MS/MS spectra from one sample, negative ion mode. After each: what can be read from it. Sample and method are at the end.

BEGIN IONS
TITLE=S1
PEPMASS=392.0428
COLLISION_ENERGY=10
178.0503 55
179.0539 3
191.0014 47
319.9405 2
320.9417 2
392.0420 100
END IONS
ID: Ranked ion formulas (unconfirmed): C12H16N3O8P2- (score 0.19, explains 85%).

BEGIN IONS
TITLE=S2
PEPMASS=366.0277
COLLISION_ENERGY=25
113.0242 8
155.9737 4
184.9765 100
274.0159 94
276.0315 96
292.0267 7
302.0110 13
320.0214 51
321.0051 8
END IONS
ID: Losses from the precursor: CH2O2 to 320.0214, CH2O2 + H2O to 302.0110. Fragments with one fitting formula: 113.0242 C5H5O3-.

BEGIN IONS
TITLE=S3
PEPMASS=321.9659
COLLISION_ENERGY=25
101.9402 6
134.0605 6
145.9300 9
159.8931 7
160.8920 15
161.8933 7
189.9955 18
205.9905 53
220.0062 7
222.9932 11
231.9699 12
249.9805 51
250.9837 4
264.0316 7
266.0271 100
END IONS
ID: Reads as iron adduct ion (FeC15H8NO2S-). Estimated probability 0.54.

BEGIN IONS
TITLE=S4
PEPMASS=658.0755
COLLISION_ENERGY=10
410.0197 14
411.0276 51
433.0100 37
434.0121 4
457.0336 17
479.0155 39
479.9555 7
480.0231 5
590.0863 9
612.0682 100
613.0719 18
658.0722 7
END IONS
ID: Ranked ion formulas (unconfirmed): C21H24NO23- (score 0.35, explains 96%). Losses from the precursor: CH2O2 to 612.0682.

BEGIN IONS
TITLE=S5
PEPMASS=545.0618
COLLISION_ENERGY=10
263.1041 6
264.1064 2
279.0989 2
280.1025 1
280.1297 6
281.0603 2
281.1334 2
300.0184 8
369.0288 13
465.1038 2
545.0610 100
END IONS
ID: Ranked ion formulas (unconfirmed): C21H23O13P2- (score 0.19, explains 100%). Losses from the precursor: SO3 to 465.1038, C6H8O6 to 369.0288.

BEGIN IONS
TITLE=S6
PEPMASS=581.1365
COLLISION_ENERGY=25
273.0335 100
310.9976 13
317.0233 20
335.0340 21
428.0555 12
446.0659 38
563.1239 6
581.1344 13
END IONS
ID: Ranked ion formulas (unconfirmed): C35H21N2O7- (score 0.19, explains 95%); C27H25N4O9S- (score 0.16, explains 100%).

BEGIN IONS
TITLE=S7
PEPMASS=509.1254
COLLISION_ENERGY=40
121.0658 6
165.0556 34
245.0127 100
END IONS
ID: Ranked ion formulas (unconfirmed): C22H25N2O10S- (score 0.15, explains 100%); C18H25N2O15- (score 0.11, explains 94%).

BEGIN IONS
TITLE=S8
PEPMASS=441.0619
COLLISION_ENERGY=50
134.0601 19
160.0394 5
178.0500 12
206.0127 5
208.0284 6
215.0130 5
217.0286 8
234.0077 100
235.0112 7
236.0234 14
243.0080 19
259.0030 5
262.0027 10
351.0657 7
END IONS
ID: Ranked ion formulas (unconfirmed): C17H17N2O10S- (score 0.10, explains 100%).

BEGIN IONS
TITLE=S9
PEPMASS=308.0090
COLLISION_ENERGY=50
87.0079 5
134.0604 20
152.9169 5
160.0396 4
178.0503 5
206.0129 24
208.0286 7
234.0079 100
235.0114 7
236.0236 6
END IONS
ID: Ranked ion formulas (unconfirmed): C9H10NO9S- (score 0.44, explains 82%). Losses from the precursor: C2H2O3 to 234.0079.

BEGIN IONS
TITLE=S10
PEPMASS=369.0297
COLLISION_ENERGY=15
113.0243 2 C5H5O3-
175.0247 1 C6H7O6-
193.0501 1 C10H9O4-
230.9970 4 C8H7O6S-
254.1148 1
289.0720 2 C15H13O6- loss of SO3
369.0288 100 precursor
END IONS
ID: Best ion formula, uncertain: C15H13O9S-. Estimated probability 0.69.
Chance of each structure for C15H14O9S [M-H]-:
Catechin 3'-sulfate, O=S(=O)(O)Oc1cc(C2Oc3cc(O)cc(O)c3CC2O)ccc1O: 0.24
Catechin 4'-sulfate, O=S(=O)(O)Oc1ccc(C2Oc3cc(O)cc(O)c3CC2O)cc1O: 0.06
Catechin 3-sulfate, O=S(=O)(O)OC1Cc2c(O)cc(O)cc2OC1c1ccc(O)c(O)c1: 0.05
not listed: 0.65

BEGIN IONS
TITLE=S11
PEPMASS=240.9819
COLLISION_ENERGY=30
161.0244 100 C9H5O3- loss of SO3
END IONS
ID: Ion C9H5O6S-, likely [M-H]- of C9H6O6S; structure open. This scan alone may not settle the call. Estimated probability 0.84.
Chance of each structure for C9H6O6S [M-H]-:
Umbelliferone sulfate, O=c1ccc2ccc(OS(=O)(=O)O)cc2o1: 0.18
not listed: 0.82

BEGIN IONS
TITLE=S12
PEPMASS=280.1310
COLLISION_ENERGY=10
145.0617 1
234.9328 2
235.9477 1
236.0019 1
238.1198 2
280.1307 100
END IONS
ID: Best ion formula, uncertain: C13H18N3O4-.

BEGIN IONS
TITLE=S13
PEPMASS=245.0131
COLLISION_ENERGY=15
127.0512 3
165.0557 22 C9H9O3- loss of SO3
245.0128 100 precursor
END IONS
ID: Best ion formula, uncertain: C9H9O6S-. Estimated probability 0.66.

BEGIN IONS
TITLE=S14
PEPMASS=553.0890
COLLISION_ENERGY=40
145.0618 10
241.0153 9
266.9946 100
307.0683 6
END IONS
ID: Ranked ion formulas (unconfirmed): C21H21N4O12S- (score 0.12, explains 100%).

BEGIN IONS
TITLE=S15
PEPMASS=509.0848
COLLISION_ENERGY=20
333.0517 12
380.0413 100 C14H15NNaO8S-
381.0446 12
509.0840 41 precursor
END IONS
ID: Ion C19H22N2NaO11S-, likely [M+Na-2H]- of C19H24N2O11S; structure open. Another ion of the same compound would help confirm this. Estimated probability 0.83.

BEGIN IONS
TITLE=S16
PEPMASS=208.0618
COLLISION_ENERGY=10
78.9677 1
101.9405 1
125.8728 1
127.8699 1
145.9307 3
162.0488 2
163.8467 1
164.0716 13 C9H10NO2- loss of CO2
208.0614 100 precursor
END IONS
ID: Best ion formula, uncertain: C10H10NO4-. The call may need more than this one scan. Estimated probability 0.62.

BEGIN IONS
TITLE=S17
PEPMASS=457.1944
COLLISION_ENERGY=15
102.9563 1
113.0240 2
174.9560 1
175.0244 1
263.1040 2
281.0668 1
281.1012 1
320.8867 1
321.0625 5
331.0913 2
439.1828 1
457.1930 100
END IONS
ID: Losses from the precursor: H2O to 439.1828. Fragments with one fitting formula: 113.0240 C5H5O3-. Commonly read as 113.0240 (hexuronic acid or hexose fragment), though other structures fit.

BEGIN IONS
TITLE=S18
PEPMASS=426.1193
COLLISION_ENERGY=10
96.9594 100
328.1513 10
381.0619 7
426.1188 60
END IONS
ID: Ranked ion formulas (unconfirmed): C14H24N3O10S- (score 0.09, explains 78%).

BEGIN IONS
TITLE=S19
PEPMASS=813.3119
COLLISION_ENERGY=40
127.0511 13 C5H7N2O2-
145.0617 100 C5H9N2O3-
168.0151 10
193.0105 8
259.0938 7
263.1038 13
278.0633 19
279.0475 13
285.0732 15
303.0839 28
352.1156 9
353.0996 21
395.1213 15
396.1053 23
413.1316 6
414.1157 7
470.1573 17
488.1673 6 C23H26N3O9-
END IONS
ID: Best ion formula, uncertain: C41H45N6O12-. Estimated probability 0.54.

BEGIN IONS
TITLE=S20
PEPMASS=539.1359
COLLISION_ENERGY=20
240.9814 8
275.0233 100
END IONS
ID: Ranked ion formulas (unconfirmed): C23H27N2O11S- (score 0.15, explains 93%).

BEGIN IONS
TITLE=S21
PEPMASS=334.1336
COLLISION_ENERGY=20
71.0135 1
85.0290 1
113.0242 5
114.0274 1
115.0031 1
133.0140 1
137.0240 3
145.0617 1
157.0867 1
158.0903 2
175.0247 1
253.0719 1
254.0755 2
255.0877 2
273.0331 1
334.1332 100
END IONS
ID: Fragments with one fitting formula: 115.0031 C4H3O4-, 113.0242 C5H5O3-, 71.0135 C3H3O2-. Commonly read as 113.0242 (hexuronic acid or hexose fragment), though other structures fit.

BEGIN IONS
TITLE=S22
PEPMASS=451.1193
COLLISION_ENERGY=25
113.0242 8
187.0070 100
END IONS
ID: Ranked ion formulas (unconfirmed): C20H23N2O8S- (score 0.33, explains 92%). Fragments with one fitting formula: 113.0242 C5H5O3-.

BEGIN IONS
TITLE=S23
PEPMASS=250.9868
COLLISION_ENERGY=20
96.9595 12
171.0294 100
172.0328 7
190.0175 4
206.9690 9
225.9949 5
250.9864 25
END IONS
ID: Ranked ion formulas (unconfirmed): C7H7O8S- (score 0.76, explains 47%); C7H9O6P2- (score 0.15, explains 36%). If right, neutral C7H8O8S, [M-H]-. Under C7H7O8S-: main product ions: 171.0294 C7H7O5-, 96.9595 HO4S-. Losses from the precursor: SO3 to 171.0294.

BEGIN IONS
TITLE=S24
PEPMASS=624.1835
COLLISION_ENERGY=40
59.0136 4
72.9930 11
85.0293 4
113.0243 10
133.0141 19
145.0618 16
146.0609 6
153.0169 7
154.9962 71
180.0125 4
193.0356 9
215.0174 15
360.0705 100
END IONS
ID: Fragments with one fitting formula: 113.0243 C5H5O3-, 72.9930 C2HO3-.

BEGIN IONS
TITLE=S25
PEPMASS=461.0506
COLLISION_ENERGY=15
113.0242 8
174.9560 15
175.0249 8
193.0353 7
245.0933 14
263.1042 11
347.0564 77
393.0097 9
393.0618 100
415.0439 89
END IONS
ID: Losses from the precursor: CH2O2 to 415.0439. Fragments with one fitting formula: 113.0242 C5H5O3-.

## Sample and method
Organism listed for the study: Homo sapiens
Dataset: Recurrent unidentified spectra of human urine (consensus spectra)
